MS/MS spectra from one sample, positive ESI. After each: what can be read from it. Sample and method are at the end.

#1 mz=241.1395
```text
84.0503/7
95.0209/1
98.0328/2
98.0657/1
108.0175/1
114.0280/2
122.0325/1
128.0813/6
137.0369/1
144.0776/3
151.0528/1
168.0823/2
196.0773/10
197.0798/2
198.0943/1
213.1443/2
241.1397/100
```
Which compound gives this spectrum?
Losses from the precursor: CO to 213.1443. Fragments with one fitting formula: 128.0813 C5H10N3O+. No confident formula. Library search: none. RT = 0.4 min

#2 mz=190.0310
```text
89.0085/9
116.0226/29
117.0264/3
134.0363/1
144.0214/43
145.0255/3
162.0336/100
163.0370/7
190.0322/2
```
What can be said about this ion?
Likely calcium adduct ion: CaC6H13NOCl+. RT = 1.3 min

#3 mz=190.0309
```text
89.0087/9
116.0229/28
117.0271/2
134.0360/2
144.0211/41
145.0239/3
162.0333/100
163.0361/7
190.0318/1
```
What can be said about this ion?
Likely calcium adduct ion: CaC6H13NOCl+. RT = 1.4 min

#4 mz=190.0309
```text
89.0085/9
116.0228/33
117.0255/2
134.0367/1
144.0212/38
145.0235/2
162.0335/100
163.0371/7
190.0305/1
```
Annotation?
Likely calcium adduct ion: CaC6H13NOCl+. RT = 1.4 min

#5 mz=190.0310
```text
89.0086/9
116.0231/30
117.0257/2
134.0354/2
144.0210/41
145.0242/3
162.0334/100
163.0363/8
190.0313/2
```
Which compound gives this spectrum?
Likely calcium adduct ion: CaC6H13NOCl+. RT = 1.5 min

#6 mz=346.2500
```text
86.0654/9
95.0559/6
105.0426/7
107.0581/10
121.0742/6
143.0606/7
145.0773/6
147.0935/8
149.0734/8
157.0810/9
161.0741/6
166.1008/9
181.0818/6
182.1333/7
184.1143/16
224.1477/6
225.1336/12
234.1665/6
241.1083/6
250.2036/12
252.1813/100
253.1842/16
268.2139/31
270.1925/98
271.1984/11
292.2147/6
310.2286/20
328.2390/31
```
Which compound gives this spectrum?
Losses from the precursor: H2O to 328.2390, 2 H2O to 310.2286. Fragments with one fitting formula: 143.0606 C9H7N2+. No confident formula. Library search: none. RT = 2.8 min

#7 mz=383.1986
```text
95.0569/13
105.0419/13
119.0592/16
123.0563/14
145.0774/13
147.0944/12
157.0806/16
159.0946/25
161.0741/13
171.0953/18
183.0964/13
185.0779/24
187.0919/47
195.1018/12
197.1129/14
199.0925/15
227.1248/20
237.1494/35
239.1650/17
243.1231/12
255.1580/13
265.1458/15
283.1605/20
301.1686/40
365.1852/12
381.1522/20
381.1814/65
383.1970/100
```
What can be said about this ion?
Ion formula probably C22H27N2O4+. RT = 2.8 min

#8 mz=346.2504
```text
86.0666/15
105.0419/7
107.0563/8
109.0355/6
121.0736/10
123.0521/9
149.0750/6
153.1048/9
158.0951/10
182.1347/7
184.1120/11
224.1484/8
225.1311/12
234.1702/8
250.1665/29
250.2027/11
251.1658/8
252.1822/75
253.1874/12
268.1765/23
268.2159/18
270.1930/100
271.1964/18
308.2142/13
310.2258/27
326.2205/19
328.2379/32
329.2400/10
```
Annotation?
No confident formula. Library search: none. RT = 2.8 min

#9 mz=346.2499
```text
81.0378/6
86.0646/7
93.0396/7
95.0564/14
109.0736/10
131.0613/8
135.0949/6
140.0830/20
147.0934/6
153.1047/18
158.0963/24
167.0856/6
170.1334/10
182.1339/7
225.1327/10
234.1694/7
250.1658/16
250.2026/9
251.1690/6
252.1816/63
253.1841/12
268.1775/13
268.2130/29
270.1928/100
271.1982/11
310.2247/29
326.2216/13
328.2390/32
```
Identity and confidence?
Losses from the precursor: H2O to 328.2390. Fragments with one fitting formula: 158.0963 C11H12N+. No confident formula. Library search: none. RT = 2.9 min

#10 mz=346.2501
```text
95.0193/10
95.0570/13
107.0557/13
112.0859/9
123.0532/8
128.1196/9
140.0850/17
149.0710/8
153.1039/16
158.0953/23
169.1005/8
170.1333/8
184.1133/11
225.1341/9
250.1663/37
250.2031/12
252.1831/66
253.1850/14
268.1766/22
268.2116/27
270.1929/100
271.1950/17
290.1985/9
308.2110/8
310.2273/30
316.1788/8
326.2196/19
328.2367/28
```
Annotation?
Losses from the precursor: 2 H2O to 310.2273. No confident formula. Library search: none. RT = 2.9 min

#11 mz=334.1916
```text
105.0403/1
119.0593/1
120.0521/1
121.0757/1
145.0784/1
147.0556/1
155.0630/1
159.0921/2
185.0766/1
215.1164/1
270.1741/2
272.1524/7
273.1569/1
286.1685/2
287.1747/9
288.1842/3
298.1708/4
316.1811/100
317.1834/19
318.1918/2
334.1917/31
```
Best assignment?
Losses from the precursor: H2O to 316.1811. Tentative formulas, best first: C21H24N3O+ (score 0.71, explains 34%). The first would be C21H23N3O as [M+H]+. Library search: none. RT = 2.9 min

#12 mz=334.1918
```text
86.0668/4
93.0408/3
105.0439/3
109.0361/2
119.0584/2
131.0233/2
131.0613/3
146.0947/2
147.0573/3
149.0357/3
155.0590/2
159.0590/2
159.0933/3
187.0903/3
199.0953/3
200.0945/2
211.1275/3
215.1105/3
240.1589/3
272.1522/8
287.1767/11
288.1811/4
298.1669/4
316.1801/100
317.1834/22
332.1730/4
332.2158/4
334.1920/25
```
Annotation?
Losses from the precursor: H2O to 316.1801. Tentative formulas, best first: C21H24N3O+ (score 0.70, explains 20%). The first would be C21H23N3O as [M+H]+. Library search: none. RT = 2.9 min

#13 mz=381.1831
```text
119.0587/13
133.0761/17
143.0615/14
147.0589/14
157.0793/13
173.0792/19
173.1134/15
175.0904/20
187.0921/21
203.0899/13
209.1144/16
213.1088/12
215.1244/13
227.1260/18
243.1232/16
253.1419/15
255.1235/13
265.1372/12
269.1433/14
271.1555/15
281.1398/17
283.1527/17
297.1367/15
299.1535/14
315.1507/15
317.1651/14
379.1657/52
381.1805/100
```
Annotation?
Ion formula probably C22H25N2O4+. This scan alone may not settle the call. RT = 2.9 min

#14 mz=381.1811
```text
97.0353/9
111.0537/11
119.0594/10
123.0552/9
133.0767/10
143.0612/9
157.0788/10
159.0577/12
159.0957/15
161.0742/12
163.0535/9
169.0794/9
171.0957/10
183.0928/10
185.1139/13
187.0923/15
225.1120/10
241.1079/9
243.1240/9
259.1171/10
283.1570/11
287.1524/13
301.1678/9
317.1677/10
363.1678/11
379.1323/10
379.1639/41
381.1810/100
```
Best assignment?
Ion formula probably C22H25N2O4+. RT = 3.0 min

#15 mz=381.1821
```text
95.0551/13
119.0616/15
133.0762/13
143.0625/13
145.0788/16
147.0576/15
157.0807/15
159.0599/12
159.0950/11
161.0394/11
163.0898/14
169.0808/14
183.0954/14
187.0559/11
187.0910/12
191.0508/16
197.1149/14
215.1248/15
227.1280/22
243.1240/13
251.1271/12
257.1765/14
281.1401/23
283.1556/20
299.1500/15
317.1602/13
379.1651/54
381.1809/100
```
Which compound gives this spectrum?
Ion formula probably C22H25N2O4+. RT = 3.0 min

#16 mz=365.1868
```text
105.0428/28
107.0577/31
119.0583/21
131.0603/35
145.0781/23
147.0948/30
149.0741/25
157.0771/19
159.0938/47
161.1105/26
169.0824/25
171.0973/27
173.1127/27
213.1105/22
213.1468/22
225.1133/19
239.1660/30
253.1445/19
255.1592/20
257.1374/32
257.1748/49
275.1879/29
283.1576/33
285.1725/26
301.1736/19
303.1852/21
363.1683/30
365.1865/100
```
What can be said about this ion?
Composition C22H25N2O3+; not identified further. This scan alone may not settle the call. RT = 3.1 min

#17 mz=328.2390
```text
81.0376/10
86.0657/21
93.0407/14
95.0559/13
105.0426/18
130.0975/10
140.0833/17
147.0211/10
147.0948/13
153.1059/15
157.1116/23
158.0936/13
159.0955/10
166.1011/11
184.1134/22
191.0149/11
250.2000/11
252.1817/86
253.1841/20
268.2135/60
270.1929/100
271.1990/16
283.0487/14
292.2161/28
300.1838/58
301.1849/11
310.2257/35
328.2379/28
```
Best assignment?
Losses from the precursor: 2 H2O to 292.2161. Fragments with one fitting formula: 130.0975 C5H12N3O+. No confident formula. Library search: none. RT = 3.1 min

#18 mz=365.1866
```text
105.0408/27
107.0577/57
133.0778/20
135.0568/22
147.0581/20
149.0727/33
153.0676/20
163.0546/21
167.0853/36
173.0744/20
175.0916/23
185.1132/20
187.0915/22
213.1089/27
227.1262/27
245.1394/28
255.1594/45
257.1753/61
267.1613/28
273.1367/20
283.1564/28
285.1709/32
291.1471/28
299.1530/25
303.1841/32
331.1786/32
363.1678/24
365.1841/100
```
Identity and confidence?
Ion formula probably C22H25N2O3+. RT = 3.1 min

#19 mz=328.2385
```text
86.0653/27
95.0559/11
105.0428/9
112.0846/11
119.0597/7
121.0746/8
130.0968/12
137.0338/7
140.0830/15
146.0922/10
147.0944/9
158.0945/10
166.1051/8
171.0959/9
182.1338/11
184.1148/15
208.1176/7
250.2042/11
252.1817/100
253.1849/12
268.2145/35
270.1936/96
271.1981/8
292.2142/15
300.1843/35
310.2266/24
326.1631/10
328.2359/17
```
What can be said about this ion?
Losses from the precursor: H2O to 310.2266. No confident formula. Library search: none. RT = 3.1 min

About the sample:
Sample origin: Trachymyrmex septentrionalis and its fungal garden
MS platform: impact HD
Study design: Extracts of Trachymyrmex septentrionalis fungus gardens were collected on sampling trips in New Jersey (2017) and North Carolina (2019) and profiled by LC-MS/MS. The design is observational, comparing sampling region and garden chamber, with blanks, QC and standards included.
Sample metadata: material: fungus garden; chamber: bottom; extract: dichloromethane:methanol 2:1; latitude and longitude as deposited: 39.71 N, 74.66 W
Data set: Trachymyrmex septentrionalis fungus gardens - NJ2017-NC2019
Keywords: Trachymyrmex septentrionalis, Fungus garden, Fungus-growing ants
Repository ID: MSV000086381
